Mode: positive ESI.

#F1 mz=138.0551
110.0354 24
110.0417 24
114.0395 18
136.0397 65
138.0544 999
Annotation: Ion formula probably C7H8NO2+. This scan alone may not settle the call. RT 7.9 min. Energy setting: 15.

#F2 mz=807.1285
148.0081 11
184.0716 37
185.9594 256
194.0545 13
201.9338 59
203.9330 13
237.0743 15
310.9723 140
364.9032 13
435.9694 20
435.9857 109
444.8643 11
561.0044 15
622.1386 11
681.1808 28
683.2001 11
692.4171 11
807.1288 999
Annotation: Ion formula probably C40H32KO16+. Another ion of the same compound would help confirm this. RT 8.6 min. Energy setting: 15.

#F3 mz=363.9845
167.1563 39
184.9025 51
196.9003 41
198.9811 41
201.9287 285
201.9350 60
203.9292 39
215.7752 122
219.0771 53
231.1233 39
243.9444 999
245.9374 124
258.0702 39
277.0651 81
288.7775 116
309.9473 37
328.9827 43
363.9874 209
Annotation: Likely inorganic or metal-containing ion. This scan alone may not settle the call. RT 9.5 min. Energy setting: 15.

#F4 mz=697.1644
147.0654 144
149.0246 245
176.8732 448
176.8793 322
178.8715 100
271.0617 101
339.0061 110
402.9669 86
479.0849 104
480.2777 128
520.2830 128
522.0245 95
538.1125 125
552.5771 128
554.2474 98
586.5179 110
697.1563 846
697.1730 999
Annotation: Small ions: 147.0654 C6H11O4+. RT 9.9 min. Energy setting: 15.

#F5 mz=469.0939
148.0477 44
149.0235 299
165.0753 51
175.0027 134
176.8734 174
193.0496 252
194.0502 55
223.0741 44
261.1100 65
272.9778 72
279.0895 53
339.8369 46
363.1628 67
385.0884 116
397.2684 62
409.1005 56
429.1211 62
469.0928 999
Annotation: Likely inorganic or metal-containing ion. This scan alone may not settle the call. RT 10.0 min. Energy setting: 15.

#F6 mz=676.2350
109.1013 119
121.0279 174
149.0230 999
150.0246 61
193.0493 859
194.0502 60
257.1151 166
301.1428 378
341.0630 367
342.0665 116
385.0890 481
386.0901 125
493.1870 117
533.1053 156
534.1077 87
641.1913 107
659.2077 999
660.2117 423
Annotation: Small ions: 109.1013 C8H13+. RT 10.0 min. Energy setting: 15.

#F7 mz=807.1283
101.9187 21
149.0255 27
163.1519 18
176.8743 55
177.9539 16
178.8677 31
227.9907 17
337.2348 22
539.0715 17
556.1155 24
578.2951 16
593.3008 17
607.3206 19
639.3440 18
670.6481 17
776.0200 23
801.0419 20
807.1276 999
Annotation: Ion formula probably C40H32KO16+. Another ion of the same compound would help confirm this. RT 10.1 min. Energy setting: 15.

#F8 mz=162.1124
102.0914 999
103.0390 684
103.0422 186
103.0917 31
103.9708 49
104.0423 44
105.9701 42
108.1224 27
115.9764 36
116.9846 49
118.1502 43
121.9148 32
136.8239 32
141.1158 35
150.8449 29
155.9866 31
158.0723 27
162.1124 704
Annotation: The ion is C7H16NO3+. Class: Organonitrogen compounds. This scan alone may not settle the call. RT 10.1 min. Energy setting: 15.
Peak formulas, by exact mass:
  102.0914 C5H12NO+ (loss of C2H4O2)
  103.0390 C4H7O3+ (loss of C3H9N)
  162.1124 C7H16NO3+ (precursor)

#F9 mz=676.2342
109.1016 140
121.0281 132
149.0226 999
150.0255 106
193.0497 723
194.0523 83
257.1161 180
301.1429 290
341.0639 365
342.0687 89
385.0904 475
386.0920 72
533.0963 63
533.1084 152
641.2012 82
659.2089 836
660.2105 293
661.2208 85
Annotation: Precursor loses NH3 to 659.2089. Small ions: 109.1016 C8H13+. RT 10.6 min. Energy setting: 15.

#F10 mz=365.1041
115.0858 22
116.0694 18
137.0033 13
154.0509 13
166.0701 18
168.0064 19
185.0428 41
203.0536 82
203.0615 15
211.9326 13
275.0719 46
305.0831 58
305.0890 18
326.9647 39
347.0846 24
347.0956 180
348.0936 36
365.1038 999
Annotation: Ion formula probably C12H22NaO11+. This scan alone may not settle the call. RT 10.8 min. Energy setting: 15.
Peak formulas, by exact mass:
  185.0428 C6H10NaO5+
  305.0831 C10H18NaO9+ (loss of C2H4O2)
  347.0956 C12H20NaO10+ (loss of H2O)
  365.1038 C12H22NaO11+ (precursor)

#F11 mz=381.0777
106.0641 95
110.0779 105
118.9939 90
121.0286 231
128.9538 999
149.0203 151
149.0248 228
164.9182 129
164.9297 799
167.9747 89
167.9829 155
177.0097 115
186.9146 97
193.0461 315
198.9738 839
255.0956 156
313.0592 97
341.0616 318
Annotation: Likely inorganic or metal-containing ion. This scan alone may not settle the call. RT 11.1 min. Energy setting: 15.

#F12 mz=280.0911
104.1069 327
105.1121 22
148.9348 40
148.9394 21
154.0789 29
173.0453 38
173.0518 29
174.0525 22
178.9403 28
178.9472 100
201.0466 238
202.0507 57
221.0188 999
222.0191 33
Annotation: [M+Na]+ of C8H20NO6P, probably Glycero-3-phosphocholine, C[N+](C)(C)CCOP(=O)([O-])OCC(O)CO. Class: Glycerophospholipids. Another ion of the same compound would help confirm this. RT 11.2 min. Energy setting: 15.
Peak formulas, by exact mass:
  104.1069 C5H14NO+ choline
  221.0188 C5H11NaO6P+ (piece *CCOP(=O)([O-])OCC(O)CO)

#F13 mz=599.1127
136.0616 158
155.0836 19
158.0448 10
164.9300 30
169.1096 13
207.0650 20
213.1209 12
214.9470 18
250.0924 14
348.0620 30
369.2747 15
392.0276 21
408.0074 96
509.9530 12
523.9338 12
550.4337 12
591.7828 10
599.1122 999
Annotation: Small ions: 136.0616 C5H6N5+. Possible markers: 136.0616 (protonated adenine). RT 11.4 min. Energy setting: 15.

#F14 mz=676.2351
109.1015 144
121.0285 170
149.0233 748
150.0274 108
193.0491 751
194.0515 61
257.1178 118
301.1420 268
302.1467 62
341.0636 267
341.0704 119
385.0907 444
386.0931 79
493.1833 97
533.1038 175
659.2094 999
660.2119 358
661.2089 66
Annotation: Small ions: 109.1015 C8H13+. RT 12.6 min. Energy setting: 15.

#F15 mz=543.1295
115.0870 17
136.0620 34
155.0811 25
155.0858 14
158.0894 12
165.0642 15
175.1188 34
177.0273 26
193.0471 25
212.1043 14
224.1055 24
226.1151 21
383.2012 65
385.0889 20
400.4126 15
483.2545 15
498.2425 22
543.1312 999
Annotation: Small ions: 155.0858 C12H11+, 115.0870 C5H11N2O+. RT 12.6 min. Energy setting: 15.

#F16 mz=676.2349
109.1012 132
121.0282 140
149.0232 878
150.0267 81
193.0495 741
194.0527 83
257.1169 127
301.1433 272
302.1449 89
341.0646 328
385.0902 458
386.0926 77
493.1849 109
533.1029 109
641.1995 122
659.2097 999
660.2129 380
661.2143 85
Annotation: Precursor loses NH3 to 659.2097, H2O + NH3 to 641.1995. Small ions: 109.1012 C8H13+. RT 12.9 min. Energy setting: 15.

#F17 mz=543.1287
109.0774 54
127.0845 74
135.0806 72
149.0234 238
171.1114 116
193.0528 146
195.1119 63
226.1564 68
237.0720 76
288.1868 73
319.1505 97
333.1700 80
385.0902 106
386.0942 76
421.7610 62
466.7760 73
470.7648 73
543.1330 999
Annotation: Small ions: 135.0806 C9H11O+. RT 13.2 min. Energy setting: 15.

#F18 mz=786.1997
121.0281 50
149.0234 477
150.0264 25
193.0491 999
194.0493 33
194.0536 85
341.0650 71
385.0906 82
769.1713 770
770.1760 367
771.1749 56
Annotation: Ion formula probably C40H36NO16+. Another ion of the same compound would help confirm this. RT 13.3 min. Energy setting: 15.
Peak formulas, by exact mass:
  341.0650 C18H13O7+
  385.0906 C20H17O8+

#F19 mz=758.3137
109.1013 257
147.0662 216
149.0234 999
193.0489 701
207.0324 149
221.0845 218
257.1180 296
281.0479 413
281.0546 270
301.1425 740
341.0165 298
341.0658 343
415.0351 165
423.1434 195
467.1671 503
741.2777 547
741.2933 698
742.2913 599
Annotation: Small ions: 109.1013 C8H13+. RT 13.3 min. Energy setting: 15.

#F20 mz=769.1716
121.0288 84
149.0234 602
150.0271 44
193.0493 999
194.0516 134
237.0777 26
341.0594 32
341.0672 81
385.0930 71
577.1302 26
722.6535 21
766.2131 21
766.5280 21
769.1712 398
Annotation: Tentatively O=C1OCCOC(=O)c2ccc(cc2)C(=O)OCCOC(=O)c2ccc(cc2)C(=O)OCCOC(=O)c2ccc(cc2)C(=O)OCCOC(=O)c2ccc1cc2 (C40H32O16, [M+H]+). RT 13.4 min. Energy setting: 15.
Peak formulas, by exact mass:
  385.0930 C20H17O8+
  769.1712 C40H33O16+ (precursor)
Possible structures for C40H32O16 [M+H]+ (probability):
  O=C1OCCOC(=O)c2ccc(cc2)C(=O)OCCOC(=O)c2ccc(cc2)C(=O)OCCOC(=O)c2ccc(cc2)C(=O)OCCOC(=O)c2ccc1cc2, p=0.53
  none of these, p=0.47

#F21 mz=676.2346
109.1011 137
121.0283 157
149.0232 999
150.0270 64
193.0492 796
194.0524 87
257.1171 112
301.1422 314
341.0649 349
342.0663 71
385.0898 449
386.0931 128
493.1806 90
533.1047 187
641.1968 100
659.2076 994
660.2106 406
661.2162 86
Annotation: Small ions: 109.1011 C8H13+. Formula candidates: C31H38N3O14+, score 0.11. RT 13.4 min. Energy setting: 15.

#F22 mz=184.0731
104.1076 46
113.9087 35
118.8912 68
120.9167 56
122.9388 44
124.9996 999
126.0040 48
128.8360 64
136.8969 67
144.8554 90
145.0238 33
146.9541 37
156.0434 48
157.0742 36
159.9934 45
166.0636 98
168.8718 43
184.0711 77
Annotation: Ion formula probably C5H15NO4P+. RT 13.5 min. Energy setting: 15.
Peak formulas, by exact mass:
  104.1076 C5H14NO+ (loss of HPO3)
  124.9996 C2H6O4P+ (loss of C3H9N)
  166.0636 C5H13NO3P+ (loss of H2O)
  184.0711 C5H15NO4P+ (precursor)
Possible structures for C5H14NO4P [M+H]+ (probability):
  Phosphocholine, C[N+](C)(C)CCOP(=O)([O-])O, p=0.10
  none of these, p=0.90

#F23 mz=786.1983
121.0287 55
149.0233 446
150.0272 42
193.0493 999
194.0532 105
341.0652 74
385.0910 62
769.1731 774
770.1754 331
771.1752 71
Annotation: Tentatively O=C1OCCOC(=O)c2ccc(cc2)C(=O)OCCOC(=O)c2ccc(cc2)C(=O)OCCOC(=O)c2ccc(cc2)C(=O)OCCOC(=O)c2ccc1cc2 (C40H32O16, [M+NH4]+). RT 13.6 min. Energy setting: 15.
Peak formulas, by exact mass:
  341.0652 C18H13O7+
  385.0910 C20H17O8+
  769.1731 C40H33O16+ (loss of NH3)
Possible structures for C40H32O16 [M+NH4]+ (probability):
  O=C1OCCOC(=O)c2ccc(cc2)C(=O)OCCOC(=O)c2ccc(cc2)C(=O)OCCOC(=O)c2ccc(cc2)C(=O)OCCOC(=O)c2ccc1cc2, p=0.53
  none of these, p=0.47

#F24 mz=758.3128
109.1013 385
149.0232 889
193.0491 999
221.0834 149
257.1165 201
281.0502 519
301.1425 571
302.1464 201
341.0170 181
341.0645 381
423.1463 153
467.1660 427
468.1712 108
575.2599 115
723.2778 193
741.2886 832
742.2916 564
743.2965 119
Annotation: Precursor loses NH3 to 741.2886. Small ions: 109.1013 C8H13+. The spectrum may be mixed. RT 13.6 min. Energy setting: 15.

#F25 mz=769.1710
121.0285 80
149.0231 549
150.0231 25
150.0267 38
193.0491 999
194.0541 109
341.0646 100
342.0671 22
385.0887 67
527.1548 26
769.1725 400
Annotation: Tentatively O=C1OCCOC(=O)c2ccc(cc2)C(=O)OCCOC(=O)c2ccc(cc2)C(=O)OCCOC(=O)c2ccc(cc2)C(=O)OCCOC(=O)c2ccc1cc2 (C40H32O16, [M+H]+). The spectrum may be mixed. RT 13.6 min. Energy setting: 15.
Peak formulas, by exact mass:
  341.0646 C18H13O7+
  769.1725 C40H33O16+ (precursor)
Possible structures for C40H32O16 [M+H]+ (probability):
  O=C1OCCOC(=O)c2ccc(cc2)C(=O)OCCOC(=O)c2ccc(cc2)C(=O)OCCOC(=O)c2ccc(cc2)C(=O)OCCOC(=O)c2ccc1cc2, p=0.54
  none of these, p=0.46

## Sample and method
Mass spectrometer: Waters SYNAPT G2-S
